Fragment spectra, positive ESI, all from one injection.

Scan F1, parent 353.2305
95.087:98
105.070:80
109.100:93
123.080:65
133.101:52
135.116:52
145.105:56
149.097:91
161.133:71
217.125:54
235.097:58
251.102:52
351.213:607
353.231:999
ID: Ion formula C18H34NaO5+; adduct and structure open. A better scan would help confirm this. It comes off at 4.7 min.

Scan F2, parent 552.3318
131.050:12
192.146:11
386.275:30
404.289:30
516.311:44
517.317:28
534.322:390 C33H44NO5+ loss of H2O
535.324:112
536.335:21
549.374:32
550.266:12
550.305:16
550.396:19
552.332:999 C33H46NO6+ (precursor)
ID: Ion formula probably C33H46NO6+. A better scan would help confirm this. (p = 0.81). It comes off at 5.2 min.

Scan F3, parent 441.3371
95.086:426 C7H11+
109.102:438 C8H13+
119.087:925 C9H11+
121.102:472 C9H13+
135.118:369 C10H15+
145.101:430 C11H13+
147.117:448
161.133:395 C12H17+
175.148:617 C13H19+
177.164:592 C13H21+
187.149:470 C14H19+
189.164:999
191.180:384 C14H23+
203.180:691
ID: Ion formula C29H45O3+; adduct and structure open. (p = 1.00). It comes off at 5.7 min.

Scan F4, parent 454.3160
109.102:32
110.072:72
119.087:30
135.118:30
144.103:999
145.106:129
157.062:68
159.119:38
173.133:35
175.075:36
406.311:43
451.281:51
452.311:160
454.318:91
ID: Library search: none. Formula: undetermined. Small ions: 157.062 C6H9N2O3+, 144.103 C7H14NO2+. It comes off at 4.4 min.

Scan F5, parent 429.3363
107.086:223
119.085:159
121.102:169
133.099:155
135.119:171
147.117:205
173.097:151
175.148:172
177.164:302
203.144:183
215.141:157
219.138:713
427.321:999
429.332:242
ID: Ion formula probably C28H45O3+. It comes off at 5.8 min.

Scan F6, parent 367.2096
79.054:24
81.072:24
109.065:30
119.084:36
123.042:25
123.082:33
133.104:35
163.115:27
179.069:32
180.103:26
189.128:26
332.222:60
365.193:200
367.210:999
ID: Ion formula probably C18H32NaO6+. It comes off at 4.4 min.

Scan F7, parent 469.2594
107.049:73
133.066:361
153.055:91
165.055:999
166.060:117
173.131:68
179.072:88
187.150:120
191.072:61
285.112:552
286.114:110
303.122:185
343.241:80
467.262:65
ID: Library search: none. Formula: undetermined. Small ions: 153.055 C8H9O3+. It comes off at 5.2 min.

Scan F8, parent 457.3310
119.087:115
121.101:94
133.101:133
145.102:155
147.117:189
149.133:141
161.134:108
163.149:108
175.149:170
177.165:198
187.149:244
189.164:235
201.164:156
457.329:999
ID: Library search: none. Formula: undetermined. Small ions: 163.149 C12H19+, 161.134 C12H17+, 149.133 C11H17+, 147.117 C11H15+, 145.102 C11H13+, 121.101 C9H13+, 119.087 C9H11+. It comes off at 5.9 min.

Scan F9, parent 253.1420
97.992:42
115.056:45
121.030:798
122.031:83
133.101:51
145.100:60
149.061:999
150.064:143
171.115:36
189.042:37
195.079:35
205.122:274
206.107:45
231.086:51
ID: Ion formula C12H22NaO4+; adduct and structure open. Another ion of the same compound would help confirm this. It comes off at 4.8 min.

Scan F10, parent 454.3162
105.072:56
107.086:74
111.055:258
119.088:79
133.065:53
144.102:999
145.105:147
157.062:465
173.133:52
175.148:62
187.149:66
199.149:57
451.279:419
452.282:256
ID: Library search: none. Formula: undetermined. Small ions: 173.133 C13H17+, 157.062 C6H9N2O3+, 107.086 C8H11+. It comes off at 4.6 min.

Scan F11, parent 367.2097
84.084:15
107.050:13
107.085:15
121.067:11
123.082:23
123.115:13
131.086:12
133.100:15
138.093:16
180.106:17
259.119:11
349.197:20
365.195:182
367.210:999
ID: Ion formula probably C18H32NaO6+. It comes off at 4.3 min.

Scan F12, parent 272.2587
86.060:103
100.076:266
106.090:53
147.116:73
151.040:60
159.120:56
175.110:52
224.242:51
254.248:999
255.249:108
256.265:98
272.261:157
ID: Ion formula C16H34NO2+; adduct and structure open. A better scan would help confirm this. It comes off at 5.4 min.

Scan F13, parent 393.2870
209.128:53
292.206:75
293.187:82 C16H25N2O3+
302.187:130
303.194:21
376.260:999 C21H34N3O3+ loss of NH3
377.263:210
378.269:35
ID: Tentatively CC(C)(C)C(=O)Nc1cc(NC(=O)C(C)(C)C)cc(NC(=O)C(C)(C)C)c1 (C21H33N3O3, [M+NH4]+). Likely class: Benzene and substituted derivatives. (p = 0.67). It comes off at 5.6 min.
Structure candidates for C21H33N3O3 [M+NH4]+, most likely first: 67% CC(C)(C)C(=O)Nc1cc(NC(=O)C(C)(C)C)cc(NC(=O)C(C)(C)C)c1 | 5% N-[3,5-bis(2-methylbutanoylamino)phenyl]-2-methylbutanamide, CCC(C)C(=O)Nc1cc(NC(=O)C(C)CC)cc(NC(=O)C(C)CC)c1 | 28% other

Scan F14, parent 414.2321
131.015:76
132.012:830 C4H6NO2S+
146.028:114 C5H8NO2S+
221.156:141 C14H21O2+
228.108:89
238.181:103 C14H24NO2+
296.169:201 C16H26NO2S+
324.164:105 C17H26NO3S+ loss of C4H10O2
342.174:999 C17H28NO4S+ loss of C4H8O
343.174:162 C21H27O2S+ loss of H9NO3
344.174:70
412.249:73
412.311:158
414.228:98
ID: Likely formula C21H35NO5S ([M+H]+, ion C21H36NO5S+). (p = 0.72). It comes off at 4.6 min.

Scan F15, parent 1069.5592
127.040:87 C6H7O3+
145.051:251 C6H9O4+
147.064:109
177.165:112 C13H21+
205.199:63
217.196:117 C16H25+
365.318:157
405.353:369 C30H45+
423.363:999 C30H47O+
424.367:393
425.376:83
567.403:151
581.372:60
599.391:66
ID: Tentatively Soyasaponin bg, CC1=C(O)C(=O)CC(OC2CC(C)(C)CC3C4=CCC5C6(C)CCC(OC7OC(C(=O)O)C(O)C(O)C7OC7OC(CO)C(O)C(O)C7OC7OC(C)C(O)C(O)C7O)C(C)(CO)C6CCC5(C)C4(C)CCC23C)O1 or a related isomer (C54H84O21, [M+H]+). (p = 0.70). It comes off at 5.6 min.
Structure candidates for C54H84O21 [M+H]+, most likely first: 70% Soyasaponin bg, CC1=C(O)C(=O)CC(OC2CC(C)(C)CC3C4=CCC5C6(C)CCC(OC7OC(C(=O)O)C(O)C(O)C7OC7OC(CO)C(O)C(O)C7OC7OC(C)C(O)C(O)C7O)C(C)(CO)C6CCC5(C)C4(C)CCC23C)O1 | 30% other

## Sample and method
Organism: Diceros bicornis
MS platform: maXis
Preparation in this study: Serum extracted with methanol; C18 reversed-phase UHPLC on Bruker maXis Q-TOF, positive mode LC-MS/MS.
Sample metadata: extract: methanol; material: serum
Dataset: SD Zoo - Rhino serum - 2020
